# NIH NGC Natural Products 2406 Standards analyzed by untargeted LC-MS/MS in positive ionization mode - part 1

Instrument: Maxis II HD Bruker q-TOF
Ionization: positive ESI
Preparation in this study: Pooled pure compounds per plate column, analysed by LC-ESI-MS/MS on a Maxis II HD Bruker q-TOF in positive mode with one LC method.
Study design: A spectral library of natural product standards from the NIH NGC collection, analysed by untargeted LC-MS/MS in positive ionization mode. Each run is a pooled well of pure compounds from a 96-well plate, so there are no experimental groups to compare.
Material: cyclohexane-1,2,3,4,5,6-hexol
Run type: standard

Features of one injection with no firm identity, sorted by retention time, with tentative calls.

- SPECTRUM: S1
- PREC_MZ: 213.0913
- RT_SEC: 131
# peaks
• 107.050 100 = C7H7O+
• 95.010 31
• 105.045 31
• 119.048 17 = C8H7O+ loss of C6H6O
• 91.055 14 = C7H7+
• 86.007 13
• 108.054 13
• 116.005 12
• 179.112 8
• 165.071 8 = C13H9+ loss of CH4O2
• 77.026 5
• 79.055 5 = C6H7+
• 133.103 5
• 176.060 5
• 213.092 5 = C14H13O2+ (precursor)
• 96.052 4
• 118.993 4
• 185.102 4
• 107.089 4
• 153.100 4
• 170.075 3
• 169.064 3
• 167.092 3
• 104.012 3
• 125.012 3
• 197.112 3
• 106.048 3
• 141.043 3
• 140.058 2
• 141.122 2
• 107.011 2
• 152.063 2
Ion formula probably C14H13O2+.

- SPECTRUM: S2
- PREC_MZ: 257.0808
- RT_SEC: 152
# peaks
• 137.023 100 = C7H5O3+
• 257.081 58 = C15H13O4+ (precursor)
• 91.054 33 = C7H7+
• 119.048 30 = C8H7O+
• 147.044 30 = C9H7O2+
• 211.075 16 = C14H11O2+ loss of CH2O2
• 138.026 14
• 81.031 13
• 183.084 12
• 105.043 11
• 139.052 9
• 109.023 9
• 242.059 8
• 123.044 8 = C7H7O2+
• 135.045 8 = C8H7O2+
• 165.065 7
• 171.076 7
• 156.094 7
• 237.053 6
• 141.051 6
• 127.045 6
• 163.041 5
• 146.901 4
• 201.092 3
Likely isoliquiritigenin, O=C(C=Cc1ccc(O)cc1)c1ccc(O)cc1O or a close isomer (C15H12O4, [M+H]+). Class: Linear 1,3-diarylpropanoids.
Ranked candidates for C15H12O4 [M+H]+: 40% isoliquiritigenin, O=C(C=Cc1ccc(O)cc1)c1ccc(O)cc1O | 12% Liquiritigenin, O=C1CC(c2ccc(O)cc2)Oc2cc(O)ccc21 | 48% other

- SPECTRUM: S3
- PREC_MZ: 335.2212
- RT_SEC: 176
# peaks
• 257.083 100
• 137.023 89 = C7H5O3+
• 147.044 28 = C9H7O2+
• 119.047 25 = C8H7O+
• 258.088 24
• 121.066 19 = C8H9O+
• 203.146 17
• 91.055 13 = C7H7+
• 133.102 13 = C10H13+
• 121.103 12 = C9H13+
• 105.071 10 = C8H9+
• 95.048 9 = C6H7O+
• 161.132 9 = C12H17+
• 81.034 9 = C5H5O+
• 155.087 9 = C12H11+
• 299.208 9
• 146.071 8
• 173.094 7 = C12H13O+
• 197.976 7
• 138.022 7
• 132.086 7
• 109.099 7
• 175.111 6 = C12H15O+
• 155.042 6
• 187.148 6 = C14H19+
• 242.044 6
• 119.083 6
• 199.144 6
• 148.023 5
• 95.089 5
• 247.170 4 = C16H23O2+ loss of C4H8O2
• 191.141 4 = C13H19O+
• 259.153 4
• 211.079 4
• 271.135 4
• 117.070 4 = C9H9+
Ion formula probably C20H31O4+.

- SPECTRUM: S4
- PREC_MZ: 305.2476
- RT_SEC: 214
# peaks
• 107.086 100 = C8H11+
• 95.086 68 = C7H11+
• 93.068 68 = C7H9+
• 105.069 48 = C8H9+
• 145.103 27 = C11H13+
• 109.101 24 = C8H13+
• 95.049 21 = C6H7O+
• 79.054 19 = C6H7+
• 149.129 18
• 133.105 18
• 175.116 18
• 163.148 16 = C12H19+
• 135.113 16
• 119.089 16
• 209.153 15 = C13H21O2+ loss of C7H12
• 157.019 15
• 121.106 13
• 115.077 13 = C6H11O2+
• 141.092 12 = C8H13O2+
• 131.053 11
• 91.037 11
• 97.103 11 = C7H13+
• 183.016 11
• 162.139 10
• 81.069 10 = C6H9+
• 177.160 10
• 177.121 9
• 159.117 9 = C12H15+
• 164.153 9
• 83.079 9
• 172.113 8
• 173.134 8 = C13H17+
• 123.085 7
• 191.177 6 = C14H23+
• 99.045 5 = C5H7O2+
• 155.021 5
Ion formula C20H33O2+; adduct and structure open. Class: Prenol lipids.
Ranked candidates for C20H34O3 [M+H-H2O]+: 30% CC(CCC1(C)C(C)CCC2(C)C(CO)=CCCC21)CC(=O)O | 70% other

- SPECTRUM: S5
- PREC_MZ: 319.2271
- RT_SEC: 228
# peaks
• 242.286 100
• 121.064 44 = C8H9O+
• 175.113 34 = C12H15O+
• 301.218 29 = C20H29O2+ loss of H2O
• 162.975 16
• 255.210 13 = C19H27+ loss of CH2O2 + H2O
• 198.994 12
• 135.079 11 = C9H11O+
• 133.102 11 = C10H13+
• 157.097 10
• 147.084 10
• 203.146 9
• 179.143 8 = C12H19O+
• 160.096 8
• 155.056 8
• 85.103 8 = C6H13+
• 137.127 8
• 145.103 7
• 180.982 7
• 123.115 7
• 97.098 6
• 105.046 6
• 241.158 6 = C17H21O+ loss of C3H10O2
• 125.088 6
• 91.057 6
• 94.077 6
• 171.118 6 = C13H15+
• 158.071 6
• 159.116 6 = C12H15+
• 157.065 5 = C11H9O+
• 135.052 5
• 142.079 5
• 90.962 5
• 117.068 5 = C9H9+
• 130.080 5
• 123.082 5 = C8H11O+
Ion formula probably C20H31O3+.

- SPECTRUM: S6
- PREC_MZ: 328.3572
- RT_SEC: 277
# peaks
• 328.357 100 = C21H46NO+ (precursor)
• 310.347 21 = C21H44N+ loss of H2O
• 124.933 3
• 287.314 3
Ion formula probably C21H46NO+.
Ranked candidates for C21H45NO [M+H]+: 30% 1-(octadecylamino)propan-2-ol, CCCCCCCCCCCCCCCCCCNCC(C)O | 5% 20-(methylamino)icosan-1-ol, CNCCCCCCCCCCCCCCCCCCCCO | 65% other

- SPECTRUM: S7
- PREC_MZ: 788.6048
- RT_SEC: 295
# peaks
• 788.613 100 = C40H86NO13+ (precursor)
• 89.059 36 = C4H9O2+
• 133.086 29 = C6H13O3+
• 771.586 29 = C40H83O13+ loss of NH3
• 177.113 20 = C8H17O4+
• 772.587 9
• 221.140 9 = C10H21O5+
• 313.313 7 = C20H41O2+
• 357.340 7
• 269.287 6 = C18H37O+
• 73.065 6 = C4H9O+
• 265.170 6
• 547.341 6
• 85.100 5 = C6H13+
• 97.101 5 = C7H13+
• 309.194 5
• 87.044 5 = C4H7O2+
• 71.085 4 = C5H11+
• 397.234 3 = C25H33O4+
• 225.257 3 = C16H33+
• 131.074 3
• 155.182 3
• 111.115 3 = C8H15+
• 90.064 2
• 548.341 2
• 175.098 2 = C8H15O4+
• 135.101 2 = C6H15O3+
• 353.221 2
• 595.486 2
• 134.089 2
• 161.115 2
• 113.133 1
• 771.511 1
• 327.209 1
• 125.132 1
• 727.568 1
Tentatively CCCCCCCCCCCCCCCCOCCOCCOCCOCCOCCOCCOCCOCCOCCOCCOCCOCCO or a related isomer (C40H82O13, [M+NH4]+). Class: Organooxygen compounds.
Ranked candidates for C40H82O13 [M+NH4]+: 38% CCCCCCCCCCCCCCCCOCCOCCOCCOCCOCCOCCOCCOCCOCCOCCOCCOCCO | 5% CCCCCCCCC(CCCCCC)COCCOCCOCCOCCOCCOCCOCCOCCOCCOCCOCCOCCO | 4% CCCCCCCCCCCCC(CC)COCCOCCOCCOCCOCCOCCOCCOCCOCCOCCOCCOCCO | 53% other

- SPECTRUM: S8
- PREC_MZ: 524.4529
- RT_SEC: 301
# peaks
• 507.429 100 = C28H59O7+ loss of NH3
• 89.056 63
• 133.090 41
• 177.115 38
• 184.975 28
• 73.064 26 = C4H9O+
• 283.173 25 = C12H27O7+
• 239.150 24 = C10H23O6+
• 195.125 22
• 151.041 22
• 271.326 20
• 468.345 20
• 314.325 19
• 116.109 19
• 159.117 18 = C12H15+
• 85.100 18 = C6H13+
• 151.114 17
• 121.065 16 = C8H9O+
• 255.242 16
• 171.115 14 = C13H15+
• 169.191 14
• 313.318 14
• 445.390 14 = C26H53O5+ loss of C2H9NO2
• 357.327 13
• 494.078 11
Ion formula probably C28H62NO7+.

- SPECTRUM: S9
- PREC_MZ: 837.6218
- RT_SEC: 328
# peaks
• 177.054 100 = C10H9O3+
• 195.065 40 = C10H11O4+
• 419.317 21 = C26H43O4+
• 145.029 20 = C9H5O2+
• 178.057 8
• 117.034 3
• 149.057 2
• 196.069 2
• 146.031 2
• 420.322 2
• 71.086 2
• 164.042 1
• 419.246 1
Ion C52H85O8+, likely [2M+H]+ of C26H42O4; structure open. Another ion of the same compound would help confirm this.
